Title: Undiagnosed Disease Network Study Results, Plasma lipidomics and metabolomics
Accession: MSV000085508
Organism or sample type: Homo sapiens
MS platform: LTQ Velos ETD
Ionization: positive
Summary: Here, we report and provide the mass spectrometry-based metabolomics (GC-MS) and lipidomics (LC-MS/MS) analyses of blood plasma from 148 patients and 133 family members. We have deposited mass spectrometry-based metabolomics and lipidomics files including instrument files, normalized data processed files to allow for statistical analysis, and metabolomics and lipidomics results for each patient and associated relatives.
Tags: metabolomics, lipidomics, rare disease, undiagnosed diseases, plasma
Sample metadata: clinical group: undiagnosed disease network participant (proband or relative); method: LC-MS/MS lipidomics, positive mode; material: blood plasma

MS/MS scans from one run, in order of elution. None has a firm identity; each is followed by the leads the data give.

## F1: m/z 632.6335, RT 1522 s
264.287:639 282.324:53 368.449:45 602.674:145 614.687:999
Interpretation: Tentative composition C42H82NO2+. A better scan would help confirm this. Some main peaks are unassigned, so the spectrum may be mixed.

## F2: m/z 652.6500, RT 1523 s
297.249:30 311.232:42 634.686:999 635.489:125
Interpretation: Tentative composition C42H84NO3+. What was isolated is the M+2 isotope of that ion.

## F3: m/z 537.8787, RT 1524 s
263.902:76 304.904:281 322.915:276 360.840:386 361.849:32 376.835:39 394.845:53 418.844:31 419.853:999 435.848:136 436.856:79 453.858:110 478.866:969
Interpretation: Likely inorganic or metal-containing ion.

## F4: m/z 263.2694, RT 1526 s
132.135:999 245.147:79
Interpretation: Tentative composition C14H35N2O2+. A better scan would help confirm this. Some main peaks are unassigned, so the spectrum may be mixed.

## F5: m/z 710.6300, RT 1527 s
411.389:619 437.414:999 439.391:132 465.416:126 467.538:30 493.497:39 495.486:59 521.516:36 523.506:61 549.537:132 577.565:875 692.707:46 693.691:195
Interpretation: Ion formula C43H84NO6+; adduct and structure open. A better scan would help confirm this.

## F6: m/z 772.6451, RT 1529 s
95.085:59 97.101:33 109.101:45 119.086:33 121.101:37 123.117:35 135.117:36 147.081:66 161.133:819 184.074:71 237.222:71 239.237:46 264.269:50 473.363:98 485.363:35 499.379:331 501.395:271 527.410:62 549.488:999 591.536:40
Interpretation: Tentative composition C48H86NO6+.
Assigned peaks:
  95.085 C7H11+
  109.101 C8H13+
  147.081 C10H11O+
  161.133 C12H17+
  237.222 C16H29O+
  239.237 C16H31O+
  264.269 C18H34N+
  473.363 C30H49O4+
  499.379 C32H51O4+
  501.395 C32H53O4+
  527.410 C34H55O4+
  549.488 C35H65O4+
  591.536 C38H71O4+

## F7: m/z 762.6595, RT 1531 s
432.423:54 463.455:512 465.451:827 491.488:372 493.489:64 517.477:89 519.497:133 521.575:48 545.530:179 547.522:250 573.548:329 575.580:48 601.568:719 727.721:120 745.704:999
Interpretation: Ion formula C47H88NO6+; adduct and structure open. A better scan would help confirm this.

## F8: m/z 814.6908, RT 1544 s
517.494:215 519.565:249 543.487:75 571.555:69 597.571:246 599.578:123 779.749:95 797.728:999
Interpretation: Tentative composition C51H92NO6+. A better scan would help confirm this. Some main peaks are unassigned, so the spectrum may be mixed.

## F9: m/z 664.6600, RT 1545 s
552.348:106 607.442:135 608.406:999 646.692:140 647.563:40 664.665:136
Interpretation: Tentative composition C43H86NO3+. A better scan would help confirm this. Some main peaks are unassigned, so the spectrum may be mixed.

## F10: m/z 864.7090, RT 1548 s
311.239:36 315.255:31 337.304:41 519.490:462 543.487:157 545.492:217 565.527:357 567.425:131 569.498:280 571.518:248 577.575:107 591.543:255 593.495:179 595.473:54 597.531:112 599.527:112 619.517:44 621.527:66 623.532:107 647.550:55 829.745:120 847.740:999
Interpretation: Tentative composition C55H94NO6+. A better scan would help confirm this.

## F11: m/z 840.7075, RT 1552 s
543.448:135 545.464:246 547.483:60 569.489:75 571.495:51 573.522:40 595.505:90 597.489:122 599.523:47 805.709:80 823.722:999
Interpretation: Ion formula C53H94NO6+; adduct and structure open. A better scan would help confirm this. Some main peaks are unassigned, so the spectrum may be mixed.

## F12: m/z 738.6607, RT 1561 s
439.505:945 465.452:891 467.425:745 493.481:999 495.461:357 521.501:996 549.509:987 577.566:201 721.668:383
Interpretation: Ion formula C45H88NO6+; adduct and structure open. A better scan would help confirm this.

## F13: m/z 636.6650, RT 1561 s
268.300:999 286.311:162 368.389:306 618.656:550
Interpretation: Tentatively N-[(2S,3R)-3-hydroxyoctadecan-2-yl]tetracosanamide, CCCCCCCCCCCCCCCCCCCCCCCC(=O)NC(C)C(O)CCCCCCCCCCCCCCC or a related isomer (C42H85NO2, [M+H]+).
Candidates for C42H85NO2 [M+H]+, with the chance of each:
  N-[(2S,3R)-3-hydroxyoctadecan-2-yl]tetracosanamide, CCCCCCCCCCCCCCCCCCCCCCCC(=O)NC(C)C(O)CCCCCCCCCCCCCCC: 0.53
  N-(1-hydroxyoctadecan-2-yl)tetracosanamide, CCCCCCCCCCCCCCCCCCCCCCCC(=O)NC(CO)CCCCCCCCCCCCCCCC: 0.05
  something else: 0.42
Assigned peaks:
  268.300 C18H38N+
  286.311 C18H40NO+
  368.389 C24H50NO+
  618.656 C42H84NO+ (H2O lost)

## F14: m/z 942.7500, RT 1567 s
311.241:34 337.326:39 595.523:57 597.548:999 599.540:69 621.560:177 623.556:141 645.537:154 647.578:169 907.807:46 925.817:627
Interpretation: Tentative composition C61H100NO6+. A better scan would help confirm this.
Assigned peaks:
  595.523 C44H67+
  599.540 C40H71O3+
  621.560 C43H73O2+
  623.556 C46H71+
  647.578 C45H75O2+

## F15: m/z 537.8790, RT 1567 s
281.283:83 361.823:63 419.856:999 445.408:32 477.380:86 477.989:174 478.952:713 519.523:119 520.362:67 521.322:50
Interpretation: Likely inorganic or metal-containing ion. A better scan would help confirm this.

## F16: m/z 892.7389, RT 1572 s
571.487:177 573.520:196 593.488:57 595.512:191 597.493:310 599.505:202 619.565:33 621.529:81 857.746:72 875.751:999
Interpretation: Tentative composition C57H98NO6+.

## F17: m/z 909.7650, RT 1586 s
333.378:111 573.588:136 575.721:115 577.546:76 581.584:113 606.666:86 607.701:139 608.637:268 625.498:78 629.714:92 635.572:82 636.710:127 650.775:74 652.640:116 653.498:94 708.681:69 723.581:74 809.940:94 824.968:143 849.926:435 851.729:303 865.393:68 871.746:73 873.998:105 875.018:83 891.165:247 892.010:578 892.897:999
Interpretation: Tentative composition C57H101N2O6+. Another ion of the same compound would help confirm this.

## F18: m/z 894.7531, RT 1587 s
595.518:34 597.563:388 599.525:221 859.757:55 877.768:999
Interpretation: Ion formula C57H100NO6+; adduct and structure open. A better scan would help confirm this. Some main peaks are unassigned, so the spectrum may be mixed.

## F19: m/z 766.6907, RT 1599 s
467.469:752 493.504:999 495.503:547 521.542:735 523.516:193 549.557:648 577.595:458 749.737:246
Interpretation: Tentative composition C47H92NO6+. A better scan would help confirm this.
